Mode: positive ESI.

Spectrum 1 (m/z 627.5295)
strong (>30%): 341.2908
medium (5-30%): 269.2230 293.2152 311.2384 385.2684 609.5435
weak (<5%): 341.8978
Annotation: The ion is C41H71O4+. A better scan would help confirm this. Some main peaks are unassigned, so the spectrum may be mixed. Observed at 52.8 min.

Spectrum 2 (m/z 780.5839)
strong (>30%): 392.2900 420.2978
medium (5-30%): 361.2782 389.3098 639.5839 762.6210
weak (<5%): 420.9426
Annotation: The ion is C45H83NO7P+. Class: Glycerophospholipids. A better scan would help confirm this. (p = 0.90). Observed at 54.5 min.

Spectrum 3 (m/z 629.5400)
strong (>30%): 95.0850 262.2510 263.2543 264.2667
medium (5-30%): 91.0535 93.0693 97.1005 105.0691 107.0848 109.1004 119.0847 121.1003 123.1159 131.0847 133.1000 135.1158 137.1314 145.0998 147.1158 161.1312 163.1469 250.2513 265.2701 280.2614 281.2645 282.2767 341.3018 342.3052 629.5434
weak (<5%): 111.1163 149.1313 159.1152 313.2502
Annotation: Small ions: 163.1469 C12H19+, 161.1312 C12H17+, 147.1158 C11H15+, 145.0998 C11H13+, 137.1314 C10H17+, 135.1158 C10H15+, 133.1000 C10H13+, 131.0847 C10H11+, 123.1159 C9H15+, 121.1003 C9H13+, 119.0847 C9H11+, 109.1004 C8H13+, 107.0848 C8H11+, 105.0691 C8H9+, 97.1005 C7H13+, 95.0850 C7H11+, 93.0693 C7H9+, 91.0535 C7H7+. Tentative formulas, best first: C36H73N2O6+ (88% of fragment height). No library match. Observed at 55.0 min.

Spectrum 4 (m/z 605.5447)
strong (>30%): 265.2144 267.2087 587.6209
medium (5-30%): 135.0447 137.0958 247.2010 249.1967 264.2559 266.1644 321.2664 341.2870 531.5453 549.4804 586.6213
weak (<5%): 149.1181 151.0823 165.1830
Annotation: Ion formula probably C39H73O4+. (p = 0.55). Observed at 54.8 min.
Peaks:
  m/z 137.0958 C9H13O+
  m/z 265.2144 C17H29O2+
  m/z 267.2087 C20H27+
  m/z 531.5453 C37H71O+ loss of C2H2O3

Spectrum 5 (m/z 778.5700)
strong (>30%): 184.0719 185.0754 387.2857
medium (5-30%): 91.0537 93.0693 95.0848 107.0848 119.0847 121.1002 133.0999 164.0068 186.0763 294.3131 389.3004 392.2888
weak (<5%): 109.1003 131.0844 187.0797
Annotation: Ion formula probably C45H81NO7P+. A better scan would help confirm this. (p = 0.79). Observed at 54.4 min.
Peaks:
  m/z 91.0537 C7H7+
  m/z 93.0693 C7H9+
  m/z 95.0848 C7H11+
  m/z 107.0848 C8H11+
  m/z 109.1003 C8H13+
  m/z 119.0847 C9H11+
  m/z 121.1002 C9H13+
  m/z 131.0844 C10H11+
  m/z 133.0999 C10H13+
  m/z 184.0719 C5H15NO4P+
  m/z 294.3131 C20H40N+
  m/z 387.2857 C25H39O3+
  m/z 389.3004 C25H41O3+
  m/z 392.2888 C20H43NO4P+

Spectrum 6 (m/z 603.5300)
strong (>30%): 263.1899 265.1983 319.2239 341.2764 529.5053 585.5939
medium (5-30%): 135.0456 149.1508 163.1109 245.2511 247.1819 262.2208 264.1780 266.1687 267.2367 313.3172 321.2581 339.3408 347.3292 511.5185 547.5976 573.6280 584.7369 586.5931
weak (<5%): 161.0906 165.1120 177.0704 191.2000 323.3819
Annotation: Ion formula probably C39H71O4+. Observed at 55.1 min.

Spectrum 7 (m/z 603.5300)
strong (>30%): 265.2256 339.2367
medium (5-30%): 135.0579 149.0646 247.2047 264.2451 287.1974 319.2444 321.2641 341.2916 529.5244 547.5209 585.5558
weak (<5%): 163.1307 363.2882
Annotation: Ion formula probably C39H71O4+. Observed at 53.6 min.

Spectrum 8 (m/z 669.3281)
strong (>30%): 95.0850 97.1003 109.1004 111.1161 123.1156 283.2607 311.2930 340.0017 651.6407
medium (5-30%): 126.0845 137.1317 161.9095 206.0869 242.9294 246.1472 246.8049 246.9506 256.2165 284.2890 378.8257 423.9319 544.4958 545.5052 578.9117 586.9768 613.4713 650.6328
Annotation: Small ions: 137.1317 C10H17+, 123.1156 C9H15+, 111.1161 C8H15+, 109.1004 C8H13+, 97.1003 C7H13+, 95.0850 C7H11+. No confident formula. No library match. Observed at 54.1 min.

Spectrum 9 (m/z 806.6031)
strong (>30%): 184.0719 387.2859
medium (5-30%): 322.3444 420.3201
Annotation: Ion formula probably C47H85NO7P+. (p = 0.69). Observed at 54.3 min.
Peaks:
  m/z 184.0719 C5H15NO4P+
  m/z 322.3444 C22H44N+
  m/z 387.2859 C25H39O3+
  m/z 420.3201 C22H47NO4P+

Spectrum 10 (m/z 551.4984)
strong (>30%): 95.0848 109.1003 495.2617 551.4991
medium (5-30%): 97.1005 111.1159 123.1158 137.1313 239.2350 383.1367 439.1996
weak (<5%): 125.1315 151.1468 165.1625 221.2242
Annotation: The ion is C35H67O4+. (p = 1.00). Observed at 53.6 min.
Peaks:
  m/z 95.0848 C7H11+
  m/z 97.1005 C7H13+
  m/z 109.1003 C8H13+
  m/z 111.1159 C8H15+
  m/z 123.1158 C9H15+
  m/z 125.1315 C9H17+
  m/z 137.1313 C10H17+
  m/z 151.1468 C11H19+
  m/z 165.1625 C12H21+
  m/z 221.2242 C16H29+
  m/z 239.2350 C16H31O+
  m/z 551.4991 C35H67O4+ precursor

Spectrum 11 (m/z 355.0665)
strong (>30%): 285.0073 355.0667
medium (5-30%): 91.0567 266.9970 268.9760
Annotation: Reads as siloxane background ion. (p = 0.95). Observed at 54.1 min.

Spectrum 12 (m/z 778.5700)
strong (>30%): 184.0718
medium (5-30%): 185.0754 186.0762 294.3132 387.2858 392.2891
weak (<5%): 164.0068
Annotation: Ion formula probably C45H81NO7P+. A better scan would help confirm this. (p = 0.82). Observed at 53.2 min.
Peaks:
  m/z 184.0718 C5H15NO4P+
  m/z 294.3132 C20H40N+
  m/z 387.2858 C25H39O3+
  m/z 392.2891 C20H43NO4P+

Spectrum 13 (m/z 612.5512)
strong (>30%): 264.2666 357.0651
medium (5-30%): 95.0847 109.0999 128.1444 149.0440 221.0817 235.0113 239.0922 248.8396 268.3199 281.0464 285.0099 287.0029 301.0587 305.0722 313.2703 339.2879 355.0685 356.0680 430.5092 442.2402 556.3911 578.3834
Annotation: The ion is C37H74NO5+. A better scan would help confirm this. (p = 0.98). Observed at 53.3 min.
Peaks:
  m/z 95.0847 C7H11+
  m/z 109.0999 C8H13+
  m/z 149.0440 C5H9O5+
  m/z 264.2666 C18H34N+
  m/z 313.2703 C19H37O3+
  m/z 339.2879 C21H39O3+

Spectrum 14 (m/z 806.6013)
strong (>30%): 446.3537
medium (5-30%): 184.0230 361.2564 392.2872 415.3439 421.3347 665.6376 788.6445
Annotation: Ion formula probably C47H85NO7P+. A better scan would help confirm this. Observed at 53.2 min.

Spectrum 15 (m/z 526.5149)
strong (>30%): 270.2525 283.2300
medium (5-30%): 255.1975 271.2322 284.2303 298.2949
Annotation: The ion is C33H68NO3+. A better scan would help confirm this. Observed at 52.8 min.

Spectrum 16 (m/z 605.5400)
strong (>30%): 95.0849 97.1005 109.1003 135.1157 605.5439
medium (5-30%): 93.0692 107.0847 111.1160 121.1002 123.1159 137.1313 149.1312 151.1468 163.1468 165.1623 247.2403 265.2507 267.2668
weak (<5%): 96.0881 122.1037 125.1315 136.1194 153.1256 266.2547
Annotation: Small ions: 165.1623 C12H21+, 163.1468 C12H19+, 151.1468 C11H19+, 149.1312 C11H17+, 137.1313 C10H17+, 135.1157 C10H15+, 123.1159 C9H15+, 121.1002 C9H13+, 111.1160 C8H15+, 109.1003 C8H13+, 107.0847 C8H11+, 97.1005 C7H13+, 95.0849 C7H11+, 93.0692 C7H9+. Tentative formulas, best first: C34H73N2O6+ (95% of fragment height). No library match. Observed at 53.7 min.

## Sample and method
Organism or sample type: Homo sapiens
Acquired on: LTQ Orbitrap Velos
Preparation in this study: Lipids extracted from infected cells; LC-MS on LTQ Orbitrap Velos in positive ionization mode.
Sample: method: lipidomics, positive ionization, LTQ Orbitrap Velos; material: cells; strain: 2B4; treatment: mock infection; dose: MOI 5; time: 24 h post-infection
Title: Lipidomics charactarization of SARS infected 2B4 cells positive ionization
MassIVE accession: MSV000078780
